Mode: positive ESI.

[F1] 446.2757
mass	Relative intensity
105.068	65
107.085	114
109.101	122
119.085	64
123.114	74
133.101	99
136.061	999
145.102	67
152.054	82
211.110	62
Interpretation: By mass alone: 136.061 C5H6N5+, 119.085 C9H11+, 109.101 C8H13+, 107.085 C8H11+. Commonly read as 136.061 (protonated adenine), though other structures fit. Formula: undetermined. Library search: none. RT = 8.1 min

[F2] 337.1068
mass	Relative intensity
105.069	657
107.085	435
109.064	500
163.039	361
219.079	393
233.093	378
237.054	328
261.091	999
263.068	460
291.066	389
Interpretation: Best ion formula, uncertain: C20H17O5+. RT = 8.0 min

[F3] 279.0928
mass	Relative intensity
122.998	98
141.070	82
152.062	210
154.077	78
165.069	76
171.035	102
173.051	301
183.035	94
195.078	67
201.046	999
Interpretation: [M+H]+ of C18H15OP; best candidate, uncertain: Triphenylphosphine oxide, O=P(c1ccccc1)(c1ccccc1)c1ccccc1. Likely class: Benzene and substituted derivatives. (p = 0.62). RT = 8.1 min.
Annotated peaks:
  201.046 C12H10OP+
  122.998 C6H4OP+
Structure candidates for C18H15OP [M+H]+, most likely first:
  Triphenylphosphine oxide, O=P(c1ccccc1)(c1ccccc1)c1ccccc1 0.62
  not listed 0.38

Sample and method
Source: Oldenlandia diffusa
MS platform: 6545 Q-TOF LC/MS
Study design: Herbal medicine extract of Oldenlandia diffusa (BHSSC) was prepared with 50% ethanol and profiled by LC-Q-TOF in positive ion mode. Five replicate data-dependent acquisition runs are provided with no comparison groups.
Preparation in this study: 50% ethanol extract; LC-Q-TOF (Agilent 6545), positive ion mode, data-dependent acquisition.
Material: herbal medicine (traditional Chinese medicine) extract
Extract: 50% ethanol
Dataset: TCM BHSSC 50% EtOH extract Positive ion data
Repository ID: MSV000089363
